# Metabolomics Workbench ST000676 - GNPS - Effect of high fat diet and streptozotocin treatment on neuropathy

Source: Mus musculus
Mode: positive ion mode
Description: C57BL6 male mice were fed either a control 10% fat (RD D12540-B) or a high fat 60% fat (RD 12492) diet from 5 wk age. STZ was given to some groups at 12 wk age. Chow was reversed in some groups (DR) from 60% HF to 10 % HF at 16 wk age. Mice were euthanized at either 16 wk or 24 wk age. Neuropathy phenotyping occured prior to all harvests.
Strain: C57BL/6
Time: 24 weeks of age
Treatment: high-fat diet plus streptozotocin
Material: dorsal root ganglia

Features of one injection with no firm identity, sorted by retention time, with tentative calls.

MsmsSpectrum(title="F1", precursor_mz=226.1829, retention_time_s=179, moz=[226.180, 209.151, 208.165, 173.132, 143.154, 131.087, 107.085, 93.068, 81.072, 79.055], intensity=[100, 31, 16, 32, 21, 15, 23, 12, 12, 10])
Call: Fragments with one fitting formula: 79.055 C6H7+.

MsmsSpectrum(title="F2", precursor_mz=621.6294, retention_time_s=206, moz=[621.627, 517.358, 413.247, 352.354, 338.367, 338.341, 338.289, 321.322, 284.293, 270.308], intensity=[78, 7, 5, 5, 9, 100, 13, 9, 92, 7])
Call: Tentatively N-[4-(octadecanoylamino)butyl]octadecanamide, CCCCCCCCCCCCCCCCCC(=O)NCCCCNC(=O)CCCCCCCCCCCCCCCCC or a related isomer (C40H80N2O2, [M+H]+). Confidence 0.57.
Chance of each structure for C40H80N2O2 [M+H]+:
- N-[4-(octadecanoylamino)butyl]octadecanamide, CCCCCCCCCCCCCCCCCC(=O)NCCCCNC(=O)CCCCCCCCCCCCCCCCC 0.57
- not listed 0.43

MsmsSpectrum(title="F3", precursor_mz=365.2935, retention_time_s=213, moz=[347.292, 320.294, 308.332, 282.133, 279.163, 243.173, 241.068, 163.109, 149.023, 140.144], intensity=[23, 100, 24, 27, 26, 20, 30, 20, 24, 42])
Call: Fragments with one fitting formula: 140.144 C9H18N+.

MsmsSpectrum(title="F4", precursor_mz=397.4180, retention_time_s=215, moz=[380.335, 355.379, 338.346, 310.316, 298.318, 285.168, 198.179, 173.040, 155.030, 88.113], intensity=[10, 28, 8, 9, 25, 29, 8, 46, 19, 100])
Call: Fragments with one fitting formula: 88.113 C5H14N+.

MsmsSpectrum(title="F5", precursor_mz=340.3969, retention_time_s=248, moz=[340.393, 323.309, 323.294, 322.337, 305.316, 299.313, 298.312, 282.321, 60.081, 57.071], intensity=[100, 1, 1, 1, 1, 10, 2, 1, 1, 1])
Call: Fragments with one fitting formula: 60.081 C3H10N+, 57.071 C4H9+.

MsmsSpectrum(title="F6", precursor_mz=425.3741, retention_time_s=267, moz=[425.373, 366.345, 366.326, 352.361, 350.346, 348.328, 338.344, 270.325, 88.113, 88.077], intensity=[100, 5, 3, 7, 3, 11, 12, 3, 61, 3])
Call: Candidate ion formulas, none certain: C25H49N2O3+ (48% of fragment height). Fragments with one fitting formula: 88.113 C5H14N+.

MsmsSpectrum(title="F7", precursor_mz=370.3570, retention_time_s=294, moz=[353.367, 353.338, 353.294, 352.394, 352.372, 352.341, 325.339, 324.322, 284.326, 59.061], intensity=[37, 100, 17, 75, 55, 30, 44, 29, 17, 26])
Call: Fragments with one fitting formula: 59.061 C2H7N2+.

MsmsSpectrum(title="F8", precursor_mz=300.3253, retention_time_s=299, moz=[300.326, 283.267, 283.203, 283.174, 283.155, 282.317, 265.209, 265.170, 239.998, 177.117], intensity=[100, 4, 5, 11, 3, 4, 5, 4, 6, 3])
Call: Best ion formula, uncertain: C19H42NO+.

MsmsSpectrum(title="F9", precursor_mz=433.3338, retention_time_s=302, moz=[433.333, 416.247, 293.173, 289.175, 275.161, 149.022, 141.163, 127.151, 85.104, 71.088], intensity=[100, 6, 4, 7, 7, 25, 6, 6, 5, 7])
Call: Best ion formula, uncertain: C27H45O4+. This scan alone may not settle the call.

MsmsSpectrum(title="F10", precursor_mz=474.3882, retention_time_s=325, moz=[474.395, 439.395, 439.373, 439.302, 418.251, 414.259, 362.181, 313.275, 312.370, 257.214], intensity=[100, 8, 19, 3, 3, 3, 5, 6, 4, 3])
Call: Best ion formula, uncertain: C28H53NNaO3+. Another ion of the same compound would help confirm this.

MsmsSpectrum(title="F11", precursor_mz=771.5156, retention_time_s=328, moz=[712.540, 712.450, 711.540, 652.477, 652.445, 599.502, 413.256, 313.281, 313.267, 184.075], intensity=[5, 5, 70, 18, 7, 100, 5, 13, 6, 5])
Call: Ion C42H76O10P+, likely [M+H]+ of C42H75O10P; structure open.

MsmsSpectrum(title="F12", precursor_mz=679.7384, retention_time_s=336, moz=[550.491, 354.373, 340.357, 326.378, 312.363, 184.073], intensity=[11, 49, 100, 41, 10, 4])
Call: Candidate ion formulas, none certain: C45H95N2O+ (78% of fragment height). If right, neutral C45H94N2O, [M+H]+.

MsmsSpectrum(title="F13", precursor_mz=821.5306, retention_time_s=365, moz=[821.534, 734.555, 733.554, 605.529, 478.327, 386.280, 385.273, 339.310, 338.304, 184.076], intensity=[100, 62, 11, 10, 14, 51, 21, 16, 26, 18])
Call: Best ion formula, uncertain: C46H78O10P+.

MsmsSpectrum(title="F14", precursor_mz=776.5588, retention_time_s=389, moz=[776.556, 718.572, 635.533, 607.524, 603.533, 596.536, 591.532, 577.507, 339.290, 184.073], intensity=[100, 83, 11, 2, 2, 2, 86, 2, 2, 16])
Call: Best ion formula, uncertain: C45H79NO7P+. Confidence 0.69.

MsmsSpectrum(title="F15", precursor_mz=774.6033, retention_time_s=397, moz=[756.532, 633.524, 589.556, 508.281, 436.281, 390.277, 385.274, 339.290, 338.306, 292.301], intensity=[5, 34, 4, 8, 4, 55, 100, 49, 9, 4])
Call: Best ion formula, uncertain: C43H85NO8P+. This scan alone may not settle the call. Confidence 0.57.
